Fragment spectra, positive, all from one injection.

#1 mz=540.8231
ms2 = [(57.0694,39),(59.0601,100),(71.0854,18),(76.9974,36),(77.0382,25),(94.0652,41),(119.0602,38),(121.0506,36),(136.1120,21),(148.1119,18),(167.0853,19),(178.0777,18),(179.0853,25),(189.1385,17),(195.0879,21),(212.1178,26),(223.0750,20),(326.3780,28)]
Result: Low-mass fragments fit 148.1119 C10H14N+, 136.1120 C9H14N+, 119.0602 C7H7N2+, 94.0652 C6H8N+, 77.0382 C6H5+, 71.0854 C5H11+, 59.0601 C2H7N2+. No formula scored well. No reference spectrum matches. Eluted at 21.0 min.

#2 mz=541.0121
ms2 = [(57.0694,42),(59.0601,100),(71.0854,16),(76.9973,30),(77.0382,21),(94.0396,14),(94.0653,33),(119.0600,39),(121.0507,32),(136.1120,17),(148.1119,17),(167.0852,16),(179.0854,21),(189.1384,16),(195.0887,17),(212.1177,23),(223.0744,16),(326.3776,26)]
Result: Low-mass fragments fit 148.1119 C10H14N+, 136.1120 C9H14N+, 119.0600 C7H7N2+, 94.0653 C6H8N+, 94.0396 C4H4N3+, 77.0382 C6H5+, 71.0854 C5H11+, 59.0601 C2H7N2+. No formula scored well. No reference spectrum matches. Eluted at 20.8 min.

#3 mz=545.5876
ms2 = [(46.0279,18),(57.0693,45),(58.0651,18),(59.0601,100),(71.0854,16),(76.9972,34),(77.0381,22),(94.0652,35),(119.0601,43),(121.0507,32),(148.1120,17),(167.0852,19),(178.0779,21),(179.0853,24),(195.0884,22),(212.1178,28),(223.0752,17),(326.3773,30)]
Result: Low-mass fragments fit 148.1120 C10H14N+, 119.0601 C7H7N2+, 94.0652 C6H8N+, 71.0854 C5H11+, 59.0601 C2H7N2+, 58.0651 C3H8N+. No formula scored well. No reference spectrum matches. Eluted at 21.0 min.

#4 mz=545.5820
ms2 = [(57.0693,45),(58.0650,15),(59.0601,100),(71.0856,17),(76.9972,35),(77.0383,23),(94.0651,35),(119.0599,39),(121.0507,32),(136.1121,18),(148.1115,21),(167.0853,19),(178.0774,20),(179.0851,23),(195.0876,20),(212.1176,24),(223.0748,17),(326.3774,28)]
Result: Low-mass fragments fit 136.1121 C9H14N+, 94.0651 C6H8N+, 77.0383 C6H5+, 71.0856 C5H11+, 59.0601 C2H7N2+, 58.0650 C3H8N+. No formula scored well. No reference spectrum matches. Eluted at 20.9 min.

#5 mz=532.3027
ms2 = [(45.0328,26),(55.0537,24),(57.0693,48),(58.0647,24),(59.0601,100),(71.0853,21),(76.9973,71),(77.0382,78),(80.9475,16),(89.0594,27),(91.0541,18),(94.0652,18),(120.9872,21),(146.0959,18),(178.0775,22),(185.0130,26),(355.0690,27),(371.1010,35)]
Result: Low-mass fragments fit 94.0652 C6H8N+, 91.0541 C7H7+, 89.0594 C4H9O2+, 77.0382 C6H5+, 71.0853 C5H11+, 59.0601 C2H7N2+. Often a marker: 91.0541 (benzyl or tropylium), 89.0594 (polyethylene glycol unit); isomers are possible. No formula scored well. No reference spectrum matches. Eluted at 20.9 min.

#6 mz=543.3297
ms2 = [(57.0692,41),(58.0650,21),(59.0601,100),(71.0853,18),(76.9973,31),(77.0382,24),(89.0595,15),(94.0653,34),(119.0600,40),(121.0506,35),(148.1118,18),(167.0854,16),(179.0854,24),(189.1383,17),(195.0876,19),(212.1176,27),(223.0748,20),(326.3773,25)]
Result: Low-mass fragments fit 148.1118 C10H14N+, 119.0600 C7H7N2+, 94.0653 C6H8N+, 89.0595 C4H9O2+, 77.0382 C6H5+, 71.0853 C5H11+, 59.0601 C2H7N2+, 58.0650 C3H8N+. Often a marker: 89.0595 (polyethylene glycol unit); isomers are possible. No formula scored well. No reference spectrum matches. Eluted at 20.8 min.

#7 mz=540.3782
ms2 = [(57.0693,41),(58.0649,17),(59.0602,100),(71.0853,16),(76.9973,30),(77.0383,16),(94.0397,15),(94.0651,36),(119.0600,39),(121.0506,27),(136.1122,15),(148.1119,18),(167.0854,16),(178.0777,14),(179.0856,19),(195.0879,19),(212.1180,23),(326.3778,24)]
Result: Low-mass fragments fit 148.1119 C10H14N+, 136.1122 C9H14N+, 119.0600 C7H7N2+, 94.0651 C6H8N+, 94.0397 C4H4N3+, 77.0383 C6H5+, 71.0853 C5H11+, 59.0602 C2H7N2+, 58.0649 C3H8N+. No formula scored well. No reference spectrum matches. Eluted at 20.8 min.

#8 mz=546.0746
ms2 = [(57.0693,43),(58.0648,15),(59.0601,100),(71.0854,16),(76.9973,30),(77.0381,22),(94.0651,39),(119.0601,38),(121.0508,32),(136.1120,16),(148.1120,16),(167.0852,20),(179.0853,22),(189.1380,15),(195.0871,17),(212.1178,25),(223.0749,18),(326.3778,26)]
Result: Low-mass fragments fit 148.1120 C10H14N+, 136.1120 C9H14N+, 119.0601 C7H7N2+, 94.0651 C6H8N+, 71.0854 C5H11+, 59.0601 C2H7N2+, 58.0648 C3H8N+. No formula scored well. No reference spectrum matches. Eluted at 20.9 min.

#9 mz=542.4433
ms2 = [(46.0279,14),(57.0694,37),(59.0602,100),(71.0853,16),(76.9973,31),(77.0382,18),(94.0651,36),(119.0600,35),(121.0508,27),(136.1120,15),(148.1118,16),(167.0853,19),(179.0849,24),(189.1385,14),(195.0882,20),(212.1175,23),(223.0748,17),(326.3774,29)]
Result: Low-mass fragments fit 148.1118 C10H14N+, 136.1120 C9H14N+, 119.0600 C7H7N2+, 94.0651 C6H8N+, 77.0382 C6H5+, 71.0853 C5H11+, 59.0602 C2H7N2+. No formula scored well. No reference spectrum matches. Eluted at 20.9 min.

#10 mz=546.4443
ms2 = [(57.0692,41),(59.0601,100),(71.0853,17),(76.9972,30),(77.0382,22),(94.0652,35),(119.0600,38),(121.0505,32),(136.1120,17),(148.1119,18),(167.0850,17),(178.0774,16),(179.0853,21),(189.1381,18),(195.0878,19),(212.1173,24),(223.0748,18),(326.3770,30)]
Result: Low-mass fragments fit 148.1119 C10H14N+, 136.1120 C9H14N+, 94.0652 C6H8N+, 71.0853 C5H11+, 59.0601 C2H7N2+. No formula scored well. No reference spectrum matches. Eluted at 20.9 min.

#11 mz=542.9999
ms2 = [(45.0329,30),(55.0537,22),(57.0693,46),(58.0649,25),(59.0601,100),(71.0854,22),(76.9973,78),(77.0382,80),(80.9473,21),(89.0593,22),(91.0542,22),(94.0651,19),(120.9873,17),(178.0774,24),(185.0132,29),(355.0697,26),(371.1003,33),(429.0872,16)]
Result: Low-mass fragments fit 94.0651 C6H8N+, 91.0542 C7H7+, 89.0593 C4H9O2+, 77.0382 C6H5+, 71.0854 C5H11+, 59.0601 C2H7N2+, 58.0649 C3H8N+. Often a marker: 91.0542 (benzyl or tropylium), 89.0593 (polyethylene glycol unit); isomers are possible. No formula scored well. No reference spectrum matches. Eluted at 20.9 min.

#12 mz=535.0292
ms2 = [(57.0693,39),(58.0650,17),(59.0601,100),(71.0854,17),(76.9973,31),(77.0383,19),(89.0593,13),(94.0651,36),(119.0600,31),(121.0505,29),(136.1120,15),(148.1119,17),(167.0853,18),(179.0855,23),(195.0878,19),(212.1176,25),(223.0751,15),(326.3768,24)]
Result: Low-mass fragments fit 148.1119 C10H14N+, 136.1120 C9H14N+, 94.0651 C6H8N+, 77.0383 C6H5+, 71.0854 C5H11+, 59.0601 C2H7N2+, 58.0650 C3H8N+. No formula scored well. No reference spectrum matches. Eluted at 20.8 min.

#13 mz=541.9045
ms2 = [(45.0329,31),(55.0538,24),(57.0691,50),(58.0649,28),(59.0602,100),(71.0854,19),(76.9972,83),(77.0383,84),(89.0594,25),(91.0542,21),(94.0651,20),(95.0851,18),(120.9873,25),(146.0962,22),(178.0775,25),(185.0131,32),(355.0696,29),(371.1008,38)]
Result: Low-mass fragments fit 94.0651 C6H8N+, 91.0542 C7H7+, 89.0594 C4H9O2+, 77.0383 C6H5+, 71.0854 C5H11+, 59.0602 C2H7N2+, 58.0649 C3H8N+. Often a marker: 91.0542 (benzyl or tropylium), 89.0594 (polyethylene glycol unit); isomers are possible. No formula scored well. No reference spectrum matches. Eluted at 21.0 min.

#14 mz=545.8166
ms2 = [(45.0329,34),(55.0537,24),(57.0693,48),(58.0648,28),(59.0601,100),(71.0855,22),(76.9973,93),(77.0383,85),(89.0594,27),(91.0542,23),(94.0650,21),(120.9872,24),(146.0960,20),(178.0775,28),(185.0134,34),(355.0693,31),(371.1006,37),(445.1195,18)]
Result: Low-mass fragments fit 94.0650 C6H8N+, 91.0542 C7H7+, 89.0594 C4H9O2+, 77.0383 C6H5+, 71.0855 C5H11+, 59.0601 C2H7N2+, 58.0648 C3H8N+. Often a marker: 91.0542 (benzyl or tropylium), 89.0594 (polyethylene glycol unit); isomers are possible. No formula scored well. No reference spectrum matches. Eluted at 21.0 min.

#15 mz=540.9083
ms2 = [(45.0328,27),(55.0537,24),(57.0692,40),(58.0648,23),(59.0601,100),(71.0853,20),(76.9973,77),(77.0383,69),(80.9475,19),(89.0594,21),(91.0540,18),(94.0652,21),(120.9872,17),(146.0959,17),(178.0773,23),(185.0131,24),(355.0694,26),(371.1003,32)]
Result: Low-mass fragments fit 94.0652 C6H8N+, 91.0540 C7H7+, 89.0594 C4H9O2+, 77.0383 C6H5+, 71.0853 C5H11+, 59.0601 C2H7N2+, 58.0648 C3H8N+. Often a marker: 91.0540 (benzyl or tropylium), 89.0594 (polyethylene glycol unit); isomers are possible. No formula scored well. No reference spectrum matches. Eluted at 20.9 min.

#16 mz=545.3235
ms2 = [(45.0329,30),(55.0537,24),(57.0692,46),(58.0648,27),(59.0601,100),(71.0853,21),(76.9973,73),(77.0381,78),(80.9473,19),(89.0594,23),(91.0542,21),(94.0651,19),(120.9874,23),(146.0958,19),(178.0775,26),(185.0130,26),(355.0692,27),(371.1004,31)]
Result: Low-mass fragments fit 94.0651 C6H8N+, 91.0542 C7H7+, 89.0594 C4H9O2+, 71.0853 C5H11+, 59.0601 C2H7N2+, 58.0648 C3H8N+. Often a marker: 91.0542 (benzyl or tropylium), 89.0594 (polyethylene glycol unit); isomers are possible. No formula scored well. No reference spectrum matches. Eluted at 20.9 min.

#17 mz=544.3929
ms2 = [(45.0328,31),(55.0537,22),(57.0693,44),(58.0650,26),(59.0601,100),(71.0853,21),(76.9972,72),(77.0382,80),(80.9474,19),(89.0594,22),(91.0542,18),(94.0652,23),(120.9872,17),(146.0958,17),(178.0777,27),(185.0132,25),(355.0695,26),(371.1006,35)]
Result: Low-mass fragments fit 94.0652 C6H8N+, 91.0542 C7H7+, 89.0594 C4H9O2+, 77.0382 C6H5+, 71.0853 C5H11+, 59.0601 C2H7N2+, 58.0650 C3H8N+. Often a marker: 91.0542 (benzyl or tropylium), 89.0594 (polyethylene glycol unit); isomers are possible. No formula scored well. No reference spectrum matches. Eluted at 20.9 min.

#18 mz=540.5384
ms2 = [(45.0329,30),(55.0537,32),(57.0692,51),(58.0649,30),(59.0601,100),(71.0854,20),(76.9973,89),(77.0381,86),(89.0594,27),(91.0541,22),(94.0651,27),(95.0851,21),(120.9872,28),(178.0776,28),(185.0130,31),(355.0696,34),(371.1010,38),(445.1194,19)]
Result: Low-mass fragments fit 94.0651 C6H8N+, 91.0541 C7H7+, 89.0594 C4H9O2+, 71.0854 C5H11+, 59.0601 C2H7N2+, 58.0649 C3H8N+. Often a marker: 91.0541 (benzyl or tropylium), 89.0594 (polyethylene glycol unit); isomers are possible. No formula scored well. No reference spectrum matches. Eluted at 21.0 min.

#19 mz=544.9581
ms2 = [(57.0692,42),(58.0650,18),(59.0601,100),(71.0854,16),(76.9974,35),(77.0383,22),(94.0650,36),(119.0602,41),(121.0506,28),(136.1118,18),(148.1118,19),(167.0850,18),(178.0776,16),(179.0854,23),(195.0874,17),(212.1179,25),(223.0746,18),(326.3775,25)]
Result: Low-mass fragments fit 148.1118 C10H14N+, 136.1118 C9H14N+, 119.0602 C7H7N2+, 94.0650 C6H8N+, 77.0383 C6H5+, 71.0854 C5H11+, 59.0601 C2H7N2+, 58.0650 C3H8N+. No formula scored well. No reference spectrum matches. Eluted at 21.0 min.

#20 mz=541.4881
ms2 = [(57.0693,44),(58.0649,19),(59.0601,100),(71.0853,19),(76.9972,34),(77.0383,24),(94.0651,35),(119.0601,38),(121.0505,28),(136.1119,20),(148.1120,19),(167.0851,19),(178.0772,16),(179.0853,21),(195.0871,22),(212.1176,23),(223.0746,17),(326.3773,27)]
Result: Low-mass fragments fit 148.1120 C10H14N+, 136.1119 C9H14N+, 119.0601 C7H7N2+, 94.0651 C6H8N+, 77.0383 C6H5+, 71.0853 C5H11+, 59.0601 C2H7N2+, 58.0649 C3H8N+. No formula scored well. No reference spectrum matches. Eluted at 20.8 min.

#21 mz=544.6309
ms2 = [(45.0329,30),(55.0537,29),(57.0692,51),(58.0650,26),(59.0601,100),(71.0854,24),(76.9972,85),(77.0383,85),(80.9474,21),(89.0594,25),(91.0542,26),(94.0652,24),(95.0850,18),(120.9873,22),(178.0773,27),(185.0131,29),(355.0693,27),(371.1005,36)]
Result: Low-mass fragments fit 94.0652 C6H8N+, 91.0542 C7H7+, 89.0594 C4H9O2+, 77.0383 C6H5+, 71.0854 C5H11+, 59.0601 C2H7N2+, 58.0650 C3H8N+. Often a marker: 91.0542 (benzyl or tropylium), 89.0594 (polyethylene glycol unit); isomers are possible. No formula scored well. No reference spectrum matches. Eluted at 20.8 min.

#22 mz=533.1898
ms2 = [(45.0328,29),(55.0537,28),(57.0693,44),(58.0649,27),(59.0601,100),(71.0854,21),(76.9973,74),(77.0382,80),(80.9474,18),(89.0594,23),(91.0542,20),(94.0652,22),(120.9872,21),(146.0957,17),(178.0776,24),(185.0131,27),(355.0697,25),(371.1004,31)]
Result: Low-mass fragments fit 94.0652 C6H8N+, 91.0542 C7H7+, 89.0594 C4H9O2+, 77.0382 C6H5+, 71.0854 C5H11+, 59.0601 C2H7N2+, 58.0649 C3H8N+. Often a marker: 91.0542 (benzyl or tropylium), 89.0594 (polyethylene glycol unit); isomers are possible. No formula scored well. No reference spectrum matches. Eluted at 20.9 min.

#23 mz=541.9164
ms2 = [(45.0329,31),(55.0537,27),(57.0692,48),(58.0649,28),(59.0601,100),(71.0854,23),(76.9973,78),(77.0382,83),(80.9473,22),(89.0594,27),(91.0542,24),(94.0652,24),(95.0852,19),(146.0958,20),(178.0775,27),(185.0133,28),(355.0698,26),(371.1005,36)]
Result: Low-mass fragments fit 95.0852 C7H11+, 94.0652 C6H8N+, 91.0542 C7H7+, 89.0594 C4H9O2+, 77.0382 C6H5+, 71.0854 C5H11+, 59.0601 C2H7N2+, 58.0649 C3H8N+. Often a marker: 91.0542 (benzyl or tropylium), 89.0594 (polyethylene glycol unit); isomers are possible. No formula scored well. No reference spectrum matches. Eluted at 20.8 min.

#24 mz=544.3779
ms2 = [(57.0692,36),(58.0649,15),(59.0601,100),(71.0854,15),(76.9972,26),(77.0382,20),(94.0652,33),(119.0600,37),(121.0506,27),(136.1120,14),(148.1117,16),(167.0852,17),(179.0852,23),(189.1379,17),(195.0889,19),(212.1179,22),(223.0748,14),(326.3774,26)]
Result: Low-mass fragments fit 148.1117 C10H14N+, 136.1120 C9H14N+, 94.0652 C6H8N+, 77.0382 C6H5+, 71.0854 C5H11+, 59.0601 C2H7N2+, 58.0649 C3H8N+. No formula scored well. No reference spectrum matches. Eluted at 20.9 min.

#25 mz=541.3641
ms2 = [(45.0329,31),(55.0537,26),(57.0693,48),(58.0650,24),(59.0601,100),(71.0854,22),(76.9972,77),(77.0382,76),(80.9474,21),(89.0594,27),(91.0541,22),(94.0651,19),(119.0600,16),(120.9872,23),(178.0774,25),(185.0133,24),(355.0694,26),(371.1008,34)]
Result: Low-mass fragments fit 119.0600 C7H7N2+, 94.0651 C6H8N+, 91.0541 C7H7+, 89.0594 C4H9O2+, 77.0382 C6H5+, 71.0854 C5H11+, 59.0601 C2H7N2+, 58.0650 C3H8N+. Often a marker: 91.0541 (benzyl or tropylium), 89.0594 (polyethylene glycol unit); isomers are possible. No formula scored well. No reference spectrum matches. Eluted at 20.8 min.

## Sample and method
Study organism: Water
This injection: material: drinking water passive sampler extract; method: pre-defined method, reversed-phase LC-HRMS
